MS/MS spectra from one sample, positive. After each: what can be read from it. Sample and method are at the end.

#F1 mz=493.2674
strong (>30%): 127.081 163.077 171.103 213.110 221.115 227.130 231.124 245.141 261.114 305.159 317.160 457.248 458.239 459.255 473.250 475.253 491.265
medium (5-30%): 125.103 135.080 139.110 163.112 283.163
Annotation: Neutral losses: H2O to 475.253. Retention 239 s.

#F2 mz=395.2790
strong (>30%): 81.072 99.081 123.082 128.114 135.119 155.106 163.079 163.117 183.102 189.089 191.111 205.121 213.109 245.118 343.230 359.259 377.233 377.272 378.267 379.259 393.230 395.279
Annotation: Best ion formula, uncertain: C23H39O5+. Some main peaks are unassigned, so the spectrum may be mixed. Retention 254 s.

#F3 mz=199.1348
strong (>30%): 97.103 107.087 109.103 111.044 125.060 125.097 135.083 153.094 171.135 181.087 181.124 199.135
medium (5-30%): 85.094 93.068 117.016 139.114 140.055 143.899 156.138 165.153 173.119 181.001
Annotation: Neutral losses: H2O to 181.124. Fragments with one fitting formula: 125.060 C7H9O2+, 111.044 C6H7O2+. Retention 257 s.

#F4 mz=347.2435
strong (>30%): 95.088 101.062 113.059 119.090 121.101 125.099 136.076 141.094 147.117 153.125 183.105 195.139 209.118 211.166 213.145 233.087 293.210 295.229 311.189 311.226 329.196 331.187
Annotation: Best ion formula, uncertain: C18H35O6+. The call may need more than this one scan. Some main peaks are unassigned, so the spectrum may be mixed. Retention 257 s.

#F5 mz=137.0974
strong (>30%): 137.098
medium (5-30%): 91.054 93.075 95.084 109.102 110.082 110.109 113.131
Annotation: Neutral losses: CO to 109.102. Fragments with one fitting formula: 91.054 C7H7+. Often a marker: 91.054 (benzyl or tropylium); isomers are possible. Retention 257 s.

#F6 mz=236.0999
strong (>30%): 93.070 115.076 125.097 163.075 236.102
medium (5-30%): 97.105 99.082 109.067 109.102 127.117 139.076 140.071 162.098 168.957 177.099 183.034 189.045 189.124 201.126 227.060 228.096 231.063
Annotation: Neutral losses: C2H2O3 to 162.098. Fragments with one fitting formula: 139.076 C8H11O2+. Retention 263 s.

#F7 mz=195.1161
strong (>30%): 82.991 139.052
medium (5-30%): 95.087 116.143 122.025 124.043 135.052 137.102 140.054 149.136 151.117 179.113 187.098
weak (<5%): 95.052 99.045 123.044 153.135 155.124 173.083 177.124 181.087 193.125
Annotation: Best ion formula, uncertain: C8H20O3P+. The call may need more than this one scan. Some main peaks are unassigned, so the spectrum may be mixed. Retention 267 s.

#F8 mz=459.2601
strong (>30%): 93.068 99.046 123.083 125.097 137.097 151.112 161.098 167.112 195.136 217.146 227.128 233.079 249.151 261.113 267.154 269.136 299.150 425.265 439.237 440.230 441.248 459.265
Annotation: Neutral losses: H2O to 441.248. Fragments with one fitting formula: 151.112 C10H15O+. Retention 267 s.

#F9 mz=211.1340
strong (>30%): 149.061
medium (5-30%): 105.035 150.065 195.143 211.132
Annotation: Ion formula C12H19O3+; adduct and structure open. A better scan would help confirm this. Retention 270 s.

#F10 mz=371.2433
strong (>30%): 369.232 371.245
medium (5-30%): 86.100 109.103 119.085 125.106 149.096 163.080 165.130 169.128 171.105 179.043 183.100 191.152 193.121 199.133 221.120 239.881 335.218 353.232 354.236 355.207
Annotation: Neutral losses: H2O to 353.232. Fragments with one fitting formula: 125.106 C7H13N2+, 119.085 C9H11+. Retention 270 s.

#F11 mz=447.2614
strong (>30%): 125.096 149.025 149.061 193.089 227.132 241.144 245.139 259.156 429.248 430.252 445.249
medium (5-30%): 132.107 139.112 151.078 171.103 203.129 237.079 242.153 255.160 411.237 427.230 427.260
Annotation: Neutral losses: H2O to 429.248, 2 H2O to 411.237. Fragments with one fitting formula: 139.112 C9H15O+, 125.096 C8H13O+. Retention 279 s.

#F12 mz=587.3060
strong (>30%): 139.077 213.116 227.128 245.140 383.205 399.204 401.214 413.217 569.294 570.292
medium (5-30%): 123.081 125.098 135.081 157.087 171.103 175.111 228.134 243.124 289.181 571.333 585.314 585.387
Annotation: Neutral losses: H2O to 569.294. Fragments with one fitting formula: 135.081 C9H11O+. Retention 297 s.

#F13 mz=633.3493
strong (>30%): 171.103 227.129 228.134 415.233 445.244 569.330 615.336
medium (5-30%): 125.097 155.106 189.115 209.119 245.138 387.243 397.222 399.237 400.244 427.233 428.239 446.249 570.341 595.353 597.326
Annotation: Neutral losses: H2O to 615.336, 2 H2O to 597.326, CH2O2 + H2O to 569.330. Ranked ion formulas (unconfirmed): C32H49N4O9+ (score 0.14, explains 96%). Retention 302 s.

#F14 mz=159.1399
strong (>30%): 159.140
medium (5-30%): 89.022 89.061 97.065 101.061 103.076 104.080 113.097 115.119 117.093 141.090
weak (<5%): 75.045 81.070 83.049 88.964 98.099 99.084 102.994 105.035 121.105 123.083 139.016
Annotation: Neutral losses: C3H6 to 117.093, C2H6O to 113.097, C4H8 to 103.076. Fragments with one fitting formula: 103.076 C5H11O2+. Retention 304 s.

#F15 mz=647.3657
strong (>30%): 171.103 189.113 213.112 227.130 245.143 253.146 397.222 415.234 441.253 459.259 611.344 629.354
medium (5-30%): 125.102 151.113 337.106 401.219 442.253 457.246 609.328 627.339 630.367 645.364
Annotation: Neutral losses: H2O to 629.354, 2 H2O to 611.344. Retention 306 s.

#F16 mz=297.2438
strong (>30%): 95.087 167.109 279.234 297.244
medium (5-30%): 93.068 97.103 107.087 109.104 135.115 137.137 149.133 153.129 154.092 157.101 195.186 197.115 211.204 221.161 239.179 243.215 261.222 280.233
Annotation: Best ion formula, uncertain: C18H33O3+. Some main peaks are unassigned, so the spectrum may be mixed. Retention 311 s.

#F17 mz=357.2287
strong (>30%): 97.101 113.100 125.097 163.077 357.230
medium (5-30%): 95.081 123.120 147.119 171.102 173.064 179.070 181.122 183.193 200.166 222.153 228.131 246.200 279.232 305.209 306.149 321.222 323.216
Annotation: Fragments with one fitting formula: 97.101 C7H13+. Retention 314 s.

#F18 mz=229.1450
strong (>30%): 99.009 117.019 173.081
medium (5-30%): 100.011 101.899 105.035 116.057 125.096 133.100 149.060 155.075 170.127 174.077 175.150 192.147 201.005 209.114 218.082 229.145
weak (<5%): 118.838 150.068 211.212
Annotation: Best ion formula, uncertain: C12H21O4+. A better scan would help confirm this. Retention 336 s.

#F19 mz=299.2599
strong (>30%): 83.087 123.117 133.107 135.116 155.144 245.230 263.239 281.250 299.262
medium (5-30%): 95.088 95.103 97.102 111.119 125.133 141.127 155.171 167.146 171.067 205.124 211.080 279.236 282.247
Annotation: Fragments with one fitting formula: 123.117 C9H15+. Retention 338 s.

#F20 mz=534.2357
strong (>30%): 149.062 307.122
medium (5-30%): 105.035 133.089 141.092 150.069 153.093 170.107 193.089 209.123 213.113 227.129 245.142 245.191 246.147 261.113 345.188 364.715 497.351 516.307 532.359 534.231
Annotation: Ion formula C27H36NO10+; adduct and structure open. A better scan would help confirm this. Retention 350 s.

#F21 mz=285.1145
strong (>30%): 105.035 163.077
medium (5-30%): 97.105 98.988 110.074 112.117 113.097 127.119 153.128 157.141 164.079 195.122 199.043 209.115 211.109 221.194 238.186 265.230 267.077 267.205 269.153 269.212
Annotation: Fragments with one fitting formula: 153.128 C10H17O+. Retention 350 s.

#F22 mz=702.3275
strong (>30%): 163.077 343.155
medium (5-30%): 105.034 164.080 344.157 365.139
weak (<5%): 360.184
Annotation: Best ion formula, uncertain: C40H48NO10+. Another ion of the same compound would help confirm this. Some main peaks are unassigned, so the spectrum may be mixed. Retention 357 s.

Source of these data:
Organism or sample type: Homo sapiens
Instrument: maXis
Preparation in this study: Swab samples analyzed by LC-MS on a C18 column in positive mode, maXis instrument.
This injection: method: C18 column, positive mode, maXis; material: skin swab, chest
Data set: Surferbiome London
Tags: surferbiome, american gut
